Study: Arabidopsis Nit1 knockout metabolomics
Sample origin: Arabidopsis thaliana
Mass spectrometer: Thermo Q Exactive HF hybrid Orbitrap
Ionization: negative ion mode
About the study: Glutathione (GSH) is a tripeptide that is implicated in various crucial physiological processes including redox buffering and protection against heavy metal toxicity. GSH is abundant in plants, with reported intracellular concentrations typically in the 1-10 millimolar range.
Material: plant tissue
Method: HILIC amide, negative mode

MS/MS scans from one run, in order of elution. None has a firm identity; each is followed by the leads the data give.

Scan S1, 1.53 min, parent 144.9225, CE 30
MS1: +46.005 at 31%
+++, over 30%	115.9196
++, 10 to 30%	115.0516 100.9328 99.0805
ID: Reads as inorganic or metal-containing ion. (p = 0.80)

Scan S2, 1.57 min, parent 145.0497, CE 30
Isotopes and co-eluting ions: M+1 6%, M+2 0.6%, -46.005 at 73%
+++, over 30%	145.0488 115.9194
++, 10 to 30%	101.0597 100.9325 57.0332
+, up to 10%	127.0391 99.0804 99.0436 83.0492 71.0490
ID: Ion formula probably C6H9O4-. (p = 0.86).
Peak formulas, by exact mass: m/z 145.0488 C6H9O4- precursor; m/z 127.0391 C6H7O3- (H2O lost); m/z 101.0597 C5H9O2- (CO2 lost); m/z 99.0436 C5H7O2- (CH2O2 lost); m/z 83.0492 C5H7O- (CH2O3 lost); m/z 71.0490 C4H7O- (C2H2O3 lost); m/z 57.0332 C3H5O- (C3H4O3 lost)

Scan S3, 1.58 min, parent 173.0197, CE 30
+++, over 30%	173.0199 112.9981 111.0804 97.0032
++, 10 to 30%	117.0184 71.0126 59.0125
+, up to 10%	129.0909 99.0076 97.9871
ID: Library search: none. No confident formula. Neutral losses: C2H4O2 to 112.9981. Small ions: 99.0076 C4H3O3-, 71.0126 C3H3O2-, 59.0125 C2H3O2-. The spectrum may be mixed.

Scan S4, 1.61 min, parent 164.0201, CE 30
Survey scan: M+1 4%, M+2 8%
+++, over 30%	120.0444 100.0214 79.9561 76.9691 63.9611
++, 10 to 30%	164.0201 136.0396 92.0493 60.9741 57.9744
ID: Reads as inorganic or metal-containing ion. (p = 0.80)

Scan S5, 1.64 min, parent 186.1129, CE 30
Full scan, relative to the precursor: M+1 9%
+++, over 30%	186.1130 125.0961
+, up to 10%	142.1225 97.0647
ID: Tentatively 9-amino-9-oxononanoic acid, NC(=O)CCCCCCCC(=O)O or a related isomer (C9H17NO3, [M-H]-). (p = 0.52).
Candidates for C9H17NO3 [M-H]-, with the chance of each: 9-amino-9-oxononanoic acid, NC(=O)CCCCCCCC(=O)O (0.37); 8-amino-2-methyl-8-oxooctanoic acid, CC(CCCCCC(N)=O)C(=O)O (0.04); something else (0.59)
Peak formulas, by exact mass: m/z 186.1130 C9H16NO3- precursor; m/z 142.1225 C8H16NO- (CO2 lost); m/z 125.0961 C8H13O- (CH3NO2 lost); m/z 97.0647 C6H9O- (C3H7NO2 lost)

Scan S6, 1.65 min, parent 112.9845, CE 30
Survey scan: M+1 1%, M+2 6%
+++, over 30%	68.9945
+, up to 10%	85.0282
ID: The ion is C2F3O2-. Class: Carboxylic acids and derivatives. (p = 0.99).
Peak formulas, by exact mass: m/z 68.9945 CF3- (CO2 lost)

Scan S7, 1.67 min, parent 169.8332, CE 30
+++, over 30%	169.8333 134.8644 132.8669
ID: Reads as inorganic or metal-containing ion. This scan alone may not settle the call. (p = 0.78)

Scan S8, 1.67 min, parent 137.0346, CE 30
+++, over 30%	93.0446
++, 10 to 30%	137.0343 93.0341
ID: C6H5N2O2-; most likely C6H6N2O2 as [M-H]-. No structure assigned. This scan alone may not settle the call. (p = 0.83) The spectrum may be mixed.
Candidates for C6H6N2O2 [M-H]-, with the chance of each: 6-aminonicotinic acid, Nc1ccc(C(=O)O)cn1 (0.06); 1H-1,4-diazepine-2-carboxylic acid, O=C(O)C1=CN=CC=CN1 (0.03); Urocanic acid, O=C(O)C=Cc1cnc[nH]1 (0.03); 2-aminonicotinic acid, Nc1ncccc1C(=O)O (0.03); something else (0.85)
Peak formulas, by exact mass: m/z 137.0343 C6H5N2O2- precursor; m/z 93.0446 C5H5N2- (CO2 lost)

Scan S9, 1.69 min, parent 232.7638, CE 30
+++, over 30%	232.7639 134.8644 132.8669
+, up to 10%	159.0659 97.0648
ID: Reads as inorganic or metal-containing ion. This scan alone may not settle the call. (p = 0.78)

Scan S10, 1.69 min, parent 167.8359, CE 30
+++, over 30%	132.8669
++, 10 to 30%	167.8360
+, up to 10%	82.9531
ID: Reads as inorganic or metal-containing ion. This scan alone may not settle the call. (p = 0.78)

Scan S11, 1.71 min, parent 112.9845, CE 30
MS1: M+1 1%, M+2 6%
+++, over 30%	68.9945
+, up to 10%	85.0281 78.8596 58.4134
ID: The ion is C2F3O2-. (p = 0.99).
Peak formulas, by exact mass: m/z 68.9945 CF3- (CO2 lost)

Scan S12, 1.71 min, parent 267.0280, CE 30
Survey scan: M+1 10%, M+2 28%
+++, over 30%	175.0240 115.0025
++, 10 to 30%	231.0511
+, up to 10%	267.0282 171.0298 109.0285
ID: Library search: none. Candidate ion formulas, none certain: C9H12ClO7- (64% of fragment height). Small ions: 115.0025 C4H3O4-.

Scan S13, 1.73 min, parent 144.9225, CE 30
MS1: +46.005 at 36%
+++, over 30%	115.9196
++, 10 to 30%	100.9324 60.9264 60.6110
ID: Reads as inorganic or metal-containing ion. This scan alone may not settle the call. (p = 0.72)

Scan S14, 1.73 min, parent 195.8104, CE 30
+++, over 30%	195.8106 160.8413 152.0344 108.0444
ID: Reads as inorganic or metal-containing ion. This scan alone may not settle the call. (p = 0.78) The spectrum may be mixed.

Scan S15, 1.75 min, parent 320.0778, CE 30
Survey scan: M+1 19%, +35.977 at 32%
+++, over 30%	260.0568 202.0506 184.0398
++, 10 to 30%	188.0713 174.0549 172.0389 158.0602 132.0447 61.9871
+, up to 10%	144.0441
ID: Ion formula probably C15H14NO7-.

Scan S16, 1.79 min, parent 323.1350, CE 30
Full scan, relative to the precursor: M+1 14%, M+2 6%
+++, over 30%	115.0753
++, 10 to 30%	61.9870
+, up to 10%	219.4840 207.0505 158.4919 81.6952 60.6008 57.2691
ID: The ion is C13H23O9-. (p = 0.96).
Peak formulas, by exact mass: m/z 207.0505 C7H11O7-; m/z 115.0753 C6H11O2-

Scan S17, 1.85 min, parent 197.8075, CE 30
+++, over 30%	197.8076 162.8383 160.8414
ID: Reads as inorganic or metal-containing ion. This scan alone may not settle the call. (p = 0.77)

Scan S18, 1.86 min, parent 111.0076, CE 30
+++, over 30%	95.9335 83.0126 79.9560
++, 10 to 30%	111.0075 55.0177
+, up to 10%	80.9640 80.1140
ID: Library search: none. No confident formula. Neutral losses: CO to 83.0126. Small ions: 83.0126 C4H3O2-, 55.0177 C3H3O-. The spectrum may be mixed.

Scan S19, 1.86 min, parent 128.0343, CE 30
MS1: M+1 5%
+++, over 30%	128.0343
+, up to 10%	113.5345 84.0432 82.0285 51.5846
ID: The ion is C5H6NO3-.

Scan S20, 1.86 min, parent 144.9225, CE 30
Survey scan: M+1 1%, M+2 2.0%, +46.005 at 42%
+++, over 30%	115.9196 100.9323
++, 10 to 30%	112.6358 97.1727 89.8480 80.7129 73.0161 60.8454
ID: Reads as inorganic or metal-containing ion. (p = 0.80)

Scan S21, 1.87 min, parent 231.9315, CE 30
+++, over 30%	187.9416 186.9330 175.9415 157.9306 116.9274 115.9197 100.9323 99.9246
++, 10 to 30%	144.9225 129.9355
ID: Reads as inorganic or metal-containing ion. (p = 0.80)

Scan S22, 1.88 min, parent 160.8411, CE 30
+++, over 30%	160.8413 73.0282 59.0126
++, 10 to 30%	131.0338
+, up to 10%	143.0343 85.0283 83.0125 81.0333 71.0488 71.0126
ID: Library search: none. No confident formula. The spectrum may be mixed.

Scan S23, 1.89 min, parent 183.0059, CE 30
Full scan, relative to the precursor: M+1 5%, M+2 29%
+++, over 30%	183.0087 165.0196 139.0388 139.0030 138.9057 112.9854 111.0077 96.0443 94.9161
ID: Ion formula probably C5H8ClO5-. This ion alone may not settle the call.

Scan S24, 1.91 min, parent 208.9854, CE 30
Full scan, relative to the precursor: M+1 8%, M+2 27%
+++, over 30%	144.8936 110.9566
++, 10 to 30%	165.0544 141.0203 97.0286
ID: The ion is C6H6ClO6-. This scan alone may not settle the call.

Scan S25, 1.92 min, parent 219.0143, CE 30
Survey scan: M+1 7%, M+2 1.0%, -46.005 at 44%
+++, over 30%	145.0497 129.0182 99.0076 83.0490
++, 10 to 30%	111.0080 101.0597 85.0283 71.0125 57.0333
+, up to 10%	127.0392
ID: Ion formula probably C7H7O8-. (p = 0.62).
Peak formulas, by exact mass: m/z 129.0182 C5H5O4- (C2H2O4 lost); m/z 111.0080 C5H3O3-; m/z 99.0076 C4H3O3-; m/z 85.0283 C4H5O2-; m/z 71.0125 C3H3O2-; m/z 57.0333 C3H5O-

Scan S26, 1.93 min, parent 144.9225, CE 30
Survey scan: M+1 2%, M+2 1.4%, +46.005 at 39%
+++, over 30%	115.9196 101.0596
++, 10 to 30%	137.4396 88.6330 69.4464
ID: Reads as inorganic or metal-containing ion. This scan alone may not settle the call. (p = 0.78)

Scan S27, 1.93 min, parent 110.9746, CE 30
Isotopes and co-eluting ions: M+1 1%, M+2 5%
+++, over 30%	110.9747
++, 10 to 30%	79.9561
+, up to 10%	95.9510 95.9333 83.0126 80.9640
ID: Reads as inorganic or metal-containing ion. (p = 0.80)

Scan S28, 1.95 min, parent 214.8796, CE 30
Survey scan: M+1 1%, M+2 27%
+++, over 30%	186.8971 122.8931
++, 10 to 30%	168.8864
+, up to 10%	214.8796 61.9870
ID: Reads as inorganic or metal-containing ion. (p = 0.80)

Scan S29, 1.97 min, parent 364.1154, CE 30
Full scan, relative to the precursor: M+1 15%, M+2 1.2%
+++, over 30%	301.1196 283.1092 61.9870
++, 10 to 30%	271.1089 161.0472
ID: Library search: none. Candidate ion formulas, none certain: C14H23NO8P- (97% of fragment height).

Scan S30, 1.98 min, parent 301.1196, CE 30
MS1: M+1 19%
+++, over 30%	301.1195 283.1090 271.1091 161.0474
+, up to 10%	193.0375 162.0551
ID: Ion formula probably C16H17N2O4-.

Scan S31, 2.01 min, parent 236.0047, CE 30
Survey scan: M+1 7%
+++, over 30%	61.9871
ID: Reads as inorganic or metal-containing ion. (p = 0.65)

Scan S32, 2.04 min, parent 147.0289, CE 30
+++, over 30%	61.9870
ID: Ion formula probably C5H7O5-. This ion alone may not settle the call. Much of the strong signal is not assigned to this ion. The spectrum may be mixed.

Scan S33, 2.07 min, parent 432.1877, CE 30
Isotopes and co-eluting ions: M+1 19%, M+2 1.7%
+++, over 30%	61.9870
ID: Ion formula probably C19H30NO10-. This scan alone may not settle the call. (p = 0.76)

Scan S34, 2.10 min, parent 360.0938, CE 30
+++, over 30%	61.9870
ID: Ion formula probably C14H18NO10-. (p = 0.59)
